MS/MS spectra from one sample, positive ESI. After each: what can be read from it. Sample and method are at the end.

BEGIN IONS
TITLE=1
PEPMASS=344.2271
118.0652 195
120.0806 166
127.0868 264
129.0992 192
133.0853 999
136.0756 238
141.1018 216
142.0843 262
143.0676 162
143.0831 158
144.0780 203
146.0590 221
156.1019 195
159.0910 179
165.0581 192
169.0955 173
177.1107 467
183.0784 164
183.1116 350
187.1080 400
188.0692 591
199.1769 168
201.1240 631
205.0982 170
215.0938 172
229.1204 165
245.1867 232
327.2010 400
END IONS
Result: Tentative composition C14H34NO8+. The call may need more than this one scan. Much of the strong signal is not assigned to this ion. Retention time: 2.8 min.

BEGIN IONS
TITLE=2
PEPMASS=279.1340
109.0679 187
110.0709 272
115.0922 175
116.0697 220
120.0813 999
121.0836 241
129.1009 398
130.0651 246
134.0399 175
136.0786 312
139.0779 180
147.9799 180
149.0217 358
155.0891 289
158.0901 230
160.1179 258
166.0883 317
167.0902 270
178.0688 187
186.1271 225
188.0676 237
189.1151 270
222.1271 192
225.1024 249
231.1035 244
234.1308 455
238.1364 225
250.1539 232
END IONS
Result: Mass differences fit 3 H2O to 225.1024. Small ions: 130.0651 C9H8N+, 120.0813 C8H10N+, 116.0697 C5H10NO2+. Retention time: 3.2 min.

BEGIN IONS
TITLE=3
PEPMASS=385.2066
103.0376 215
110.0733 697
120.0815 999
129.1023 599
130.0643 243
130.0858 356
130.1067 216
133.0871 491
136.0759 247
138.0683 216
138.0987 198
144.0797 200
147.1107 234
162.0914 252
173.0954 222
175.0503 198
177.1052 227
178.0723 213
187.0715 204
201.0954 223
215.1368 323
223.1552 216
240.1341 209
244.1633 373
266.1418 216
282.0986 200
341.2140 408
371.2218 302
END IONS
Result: Mass differences fit CO2 to 341.2140, C6H10O5 to 223.1552. Small ions: 120.0815 C8H10N+, 103.0376 C4H7O3+. Retention time: 3.3 min.

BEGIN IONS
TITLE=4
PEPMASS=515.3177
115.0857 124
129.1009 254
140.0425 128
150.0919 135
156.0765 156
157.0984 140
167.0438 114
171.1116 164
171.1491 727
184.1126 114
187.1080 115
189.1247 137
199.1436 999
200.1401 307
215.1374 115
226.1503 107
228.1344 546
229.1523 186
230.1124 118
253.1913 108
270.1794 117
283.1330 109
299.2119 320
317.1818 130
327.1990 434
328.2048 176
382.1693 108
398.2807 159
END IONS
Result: Ion C23H43N6O7+, likely [M+H]+ of C23H42N6O7; structure open. Retention time: 2.5 min.
Annotated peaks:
- m/z 327.1990 C10H27N6O6+
- m/z 317.1818 C13H25N4O5+
- m/z 283.1330 C18H19O3+
- m/z 253.1913 C14H25N2O2+
- m/z 230.1124 C9H16N3O4+
- m/z 228.1344 C10H18N3O3+
- m/z 226.1503 C6H20N5O4+
- m/z 200.1401 C9H18N3O2+
- m/z 199.1436 C10H19N2O2+
- m/z 189.1247 C8H17N2O3+
- m/z 187.1080 C8H15N2O3+
- m/z 184.1126 C13H14N+
- m/z 171.1491 C9H19N2O+
- m/z 171.1116 C8H15N2O2+
- m/z 156.0765 C6H10N3O2+
- m/z 150.0919 C9H12NO+
- m/z 115.0857 C5H11N2O+
Structure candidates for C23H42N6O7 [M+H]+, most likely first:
- 0.17 CC(NC(=O)C(NC(=O)CNC(=O)C(C)NC(=O)C(NC(=O)C(N)C(C)C)C(C)C)C(C)C)C(=O)O (in silico)
- 0.83 none of these

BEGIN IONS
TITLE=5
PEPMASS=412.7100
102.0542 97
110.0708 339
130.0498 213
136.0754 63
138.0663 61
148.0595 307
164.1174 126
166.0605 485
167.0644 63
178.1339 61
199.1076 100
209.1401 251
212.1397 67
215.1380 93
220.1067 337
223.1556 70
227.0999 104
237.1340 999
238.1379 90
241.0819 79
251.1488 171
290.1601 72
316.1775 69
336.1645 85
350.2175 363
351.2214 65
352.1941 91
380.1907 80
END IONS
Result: Small ions: 130.0498 C5H8NO3+, 102.0542 C4H8NO2+. Retention time: 2.9 min.

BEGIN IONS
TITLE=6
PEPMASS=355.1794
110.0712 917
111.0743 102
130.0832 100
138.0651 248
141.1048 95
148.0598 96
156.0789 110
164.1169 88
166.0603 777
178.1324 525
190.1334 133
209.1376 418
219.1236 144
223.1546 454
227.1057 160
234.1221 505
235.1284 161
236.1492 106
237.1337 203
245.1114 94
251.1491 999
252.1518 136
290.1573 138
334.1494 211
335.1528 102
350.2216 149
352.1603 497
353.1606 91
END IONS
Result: Not annotated. Retention time: 2.6 min.

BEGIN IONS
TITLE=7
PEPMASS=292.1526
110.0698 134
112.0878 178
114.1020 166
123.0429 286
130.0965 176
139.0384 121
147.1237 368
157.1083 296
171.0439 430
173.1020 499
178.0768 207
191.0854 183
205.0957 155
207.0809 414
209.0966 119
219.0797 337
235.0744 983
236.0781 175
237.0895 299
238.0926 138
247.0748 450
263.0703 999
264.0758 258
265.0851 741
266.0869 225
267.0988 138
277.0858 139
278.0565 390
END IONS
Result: Mass differences fit C6H12O6 to 112.0878. Small ions: 147.1237 C5H15N4O+. Retention time: 3.2 min.

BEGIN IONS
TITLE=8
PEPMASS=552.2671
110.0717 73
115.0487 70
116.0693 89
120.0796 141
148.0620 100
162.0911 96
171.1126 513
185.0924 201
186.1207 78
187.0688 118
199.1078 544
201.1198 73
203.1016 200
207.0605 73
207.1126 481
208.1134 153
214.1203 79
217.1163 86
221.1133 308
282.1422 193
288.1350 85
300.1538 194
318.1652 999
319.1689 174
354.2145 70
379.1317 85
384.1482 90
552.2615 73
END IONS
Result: Ion C25H38N5O9+, likely [M+H]+ of C25H37N5O9; structure open. Class: Polypeptides. Retention time: 2.9 min.
Annotated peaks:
- m/z 552.2615 C25H38N5O9+ (precursor)
- m/z 384.1482 C15H22N5O7+
- m/z 318.1652 C13H24N3O6+
- m/z 300.1538 C13H22N3O5+
- m/z 288.1350 C15H18N3O3+
- m/z 221.1133 C8H17N2O5+
- m/z 207.1126 C11H15N2O2+
- m/z 207.0605 C6H11N2O6+
- m/z 203.1016 C8H15N2O4+
- m/z 199.1078 C9H15N2O3+
- m/z 185.0924 C8H13N2O3+
- m/z 171.1126 C8H15N2O2+
- m/z 162.0911 C10H12NO+
- m/z 148.0620 C6H6N5+
- m/z 120.0796 C8H10N+
- m/z 110.0717 C5H8N3+
Structure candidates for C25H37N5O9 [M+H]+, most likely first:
- 0.19 CC(O)C(NC(=O)C(NC(=O)C1CCCN1C(=O)C(Cc1ccccc1)NC(=O)C(N)CO)C(C)O)C(=O)O (in silico)
- 0.81 none of these

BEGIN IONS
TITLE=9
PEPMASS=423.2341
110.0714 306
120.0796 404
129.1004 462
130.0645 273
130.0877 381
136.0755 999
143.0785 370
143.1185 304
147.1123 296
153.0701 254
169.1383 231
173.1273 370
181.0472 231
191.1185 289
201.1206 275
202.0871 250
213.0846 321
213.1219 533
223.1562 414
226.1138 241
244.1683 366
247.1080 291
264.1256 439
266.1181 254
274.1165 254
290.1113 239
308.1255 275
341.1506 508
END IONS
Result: Unknown. Retention time: 3.0 min.

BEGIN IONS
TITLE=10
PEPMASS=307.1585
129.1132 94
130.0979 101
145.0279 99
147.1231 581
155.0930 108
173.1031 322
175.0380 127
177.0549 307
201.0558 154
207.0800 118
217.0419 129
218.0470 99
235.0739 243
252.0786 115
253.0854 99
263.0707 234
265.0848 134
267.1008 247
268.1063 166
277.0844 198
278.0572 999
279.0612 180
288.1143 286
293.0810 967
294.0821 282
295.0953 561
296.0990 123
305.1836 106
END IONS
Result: Likely metal adduct ion. Retention time: 3.2 min.

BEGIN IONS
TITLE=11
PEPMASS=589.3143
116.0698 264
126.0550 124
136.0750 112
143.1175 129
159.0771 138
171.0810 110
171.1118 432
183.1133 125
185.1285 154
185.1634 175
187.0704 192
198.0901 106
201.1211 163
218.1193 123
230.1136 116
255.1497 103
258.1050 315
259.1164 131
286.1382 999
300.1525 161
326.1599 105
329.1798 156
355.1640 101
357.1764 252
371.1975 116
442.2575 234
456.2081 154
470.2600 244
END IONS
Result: Ion C25H45N6O10+, likely [M+H]+ of C25H44N6O10; structure open. This scan alone may not settle the call. Retention time: 2.7 min.
Annotated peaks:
- m/z 470.2600 C21H36N5O7+
- m/z 355.1640 C15H23N4O6+
- m/z 326.1599 C16H24NO6+
- m/z 286.1382 C12H20N3O5+
- m/z 258.1050 C5H16N5O7+
- m/z 255.1497 C16H19N2O+
- m/z 230.1136 C9H16N3O4+
- m/z 198.0901 C13H12NO+
- m/z 187.0704 C7H11N2O4+
- m/z 185.1285 C9H17N2O2+
- m/z 183.1133 C9H15N2O2+
- m/z 171.1118 C8H15N2O2+
- m/z 171.0810 C12H11O+
- m/z 159.0771 C6H11N2O3+
- m/z 143.1175 C7H15N2O+
- m/z 136.0750 C8H10NO+
- m/z 126.0550 C6H8NO2+
- m/z 116.0698 C5H10NO2+

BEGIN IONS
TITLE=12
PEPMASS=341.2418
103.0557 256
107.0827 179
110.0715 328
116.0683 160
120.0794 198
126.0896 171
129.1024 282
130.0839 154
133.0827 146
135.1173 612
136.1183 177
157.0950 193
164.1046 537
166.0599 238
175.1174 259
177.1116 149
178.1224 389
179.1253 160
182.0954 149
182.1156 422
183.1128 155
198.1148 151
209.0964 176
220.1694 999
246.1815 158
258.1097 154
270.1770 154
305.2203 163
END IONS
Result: Mass differences fit 2 H2O to 305.2203. Small ions: 135.1173 C10H15+. Retention time: 2.7 min.

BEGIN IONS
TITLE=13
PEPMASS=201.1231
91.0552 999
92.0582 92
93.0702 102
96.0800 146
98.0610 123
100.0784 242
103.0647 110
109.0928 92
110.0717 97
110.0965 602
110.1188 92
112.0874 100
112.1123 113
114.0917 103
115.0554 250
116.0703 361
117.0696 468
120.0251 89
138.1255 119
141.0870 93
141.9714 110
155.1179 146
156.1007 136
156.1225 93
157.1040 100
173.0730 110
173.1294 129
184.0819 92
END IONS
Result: Tentative composition C9H17N2O3+. Retention time: 2.4 min.
Annotated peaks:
- m/z 173.1294 C8H17N2O2+
- m/z 156.1007 C8H14NO2+
- m/z 155.1179 C8H15N2O+
- m/z 116.0703 C5H10NO2+
- m/z 114.0917 C6H12NO+
- m/z 112.1123 C7H14N+
- m/z 110.0965 C7H12N+
- m/z 98.0610 C5H8NO+
- m/z 96.0800 C6H10N+
- m/z 93.0702 C7H9+
- m/z 91.0552 C7H7+

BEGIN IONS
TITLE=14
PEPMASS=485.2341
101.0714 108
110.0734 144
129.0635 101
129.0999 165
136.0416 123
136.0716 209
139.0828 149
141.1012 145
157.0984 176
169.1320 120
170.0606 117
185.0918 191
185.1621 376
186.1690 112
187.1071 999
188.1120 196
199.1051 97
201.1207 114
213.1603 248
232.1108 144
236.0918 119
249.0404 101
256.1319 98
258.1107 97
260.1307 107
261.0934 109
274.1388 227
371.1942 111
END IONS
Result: Small ions: 101.0714 C4H9N2O+. Retention time: 2.6 min.

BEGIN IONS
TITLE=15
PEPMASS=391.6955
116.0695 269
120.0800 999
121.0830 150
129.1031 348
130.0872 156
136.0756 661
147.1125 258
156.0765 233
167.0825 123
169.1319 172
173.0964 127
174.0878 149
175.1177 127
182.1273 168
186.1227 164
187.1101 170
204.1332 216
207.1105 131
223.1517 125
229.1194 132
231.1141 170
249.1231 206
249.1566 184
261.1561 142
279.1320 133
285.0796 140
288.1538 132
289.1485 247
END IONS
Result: Small ions: 130.0872 C6H12NO2+, 129.1031 C6H13N2O+, 116.0695 C5H10NO2+. Retention time: 3.0 min.

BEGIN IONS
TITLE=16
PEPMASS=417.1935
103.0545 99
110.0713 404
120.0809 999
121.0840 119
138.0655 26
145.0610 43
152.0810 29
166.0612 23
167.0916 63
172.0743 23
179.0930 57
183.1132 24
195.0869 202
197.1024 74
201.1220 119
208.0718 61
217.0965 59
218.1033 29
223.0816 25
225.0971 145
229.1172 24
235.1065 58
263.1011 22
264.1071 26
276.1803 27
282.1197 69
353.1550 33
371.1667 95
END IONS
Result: Small ions: 120.0809 C8H10N+, 103.0545 C8H7+. Retention time: 3.2 min.

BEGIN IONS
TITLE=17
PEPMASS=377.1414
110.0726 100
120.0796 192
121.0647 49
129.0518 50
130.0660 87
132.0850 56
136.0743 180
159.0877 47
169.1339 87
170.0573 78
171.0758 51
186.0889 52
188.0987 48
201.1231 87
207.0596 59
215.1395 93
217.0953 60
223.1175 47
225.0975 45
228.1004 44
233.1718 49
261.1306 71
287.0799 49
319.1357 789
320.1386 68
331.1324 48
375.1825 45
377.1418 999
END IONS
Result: Small ions: 130.0660 C9H8N+. Retention time: 3.0 min.

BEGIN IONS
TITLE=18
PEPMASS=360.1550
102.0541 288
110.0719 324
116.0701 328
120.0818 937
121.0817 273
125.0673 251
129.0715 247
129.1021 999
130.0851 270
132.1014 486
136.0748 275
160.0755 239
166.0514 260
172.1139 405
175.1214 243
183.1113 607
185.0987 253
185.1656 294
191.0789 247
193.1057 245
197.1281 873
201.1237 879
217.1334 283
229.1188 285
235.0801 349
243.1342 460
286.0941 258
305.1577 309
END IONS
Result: Small ions: 116.0701 C5H10NO2+, 102.0541 C4H8NO2+. Retention time: 3.0 min.

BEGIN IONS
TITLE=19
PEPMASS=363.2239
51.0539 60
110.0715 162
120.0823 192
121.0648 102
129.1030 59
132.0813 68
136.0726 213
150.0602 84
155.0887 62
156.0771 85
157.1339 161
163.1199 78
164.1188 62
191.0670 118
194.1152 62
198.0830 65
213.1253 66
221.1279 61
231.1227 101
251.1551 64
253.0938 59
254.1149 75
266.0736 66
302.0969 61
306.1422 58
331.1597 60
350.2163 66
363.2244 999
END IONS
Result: Tentative composition C15H31N4O6+. Another ion of the same compound would help confirm this. Retention time: 2.7 min.
Annotated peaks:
- m/z 363.2244 C15H31N4O6+ (precursor)
- m/z 221.1279 C12H17N2O2+
- m/z 191.0670 C6H11N2O5+
- m/z 164.1188 C9H14N3+
- m/z 157.1339 C8H17N2O+
- m/z 156.0771 C6H10N3O2+
- m/z 132.0813 C9H10N+
- m/z 129.1030 C6H13N2O+
- m/z 121.0648 C8H9O+
- m/z 110.0715 C5H8N3+

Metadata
Organisms in the study include: Homo sapiens, Rattus norvegicus
Mass spectrometer: maXis
Preparation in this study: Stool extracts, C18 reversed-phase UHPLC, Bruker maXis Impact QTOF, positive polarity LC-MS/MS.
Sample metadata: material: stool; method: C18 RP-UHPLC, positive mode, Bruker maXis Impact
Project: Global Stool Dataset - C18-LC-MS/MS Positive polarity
Keywords: Stool
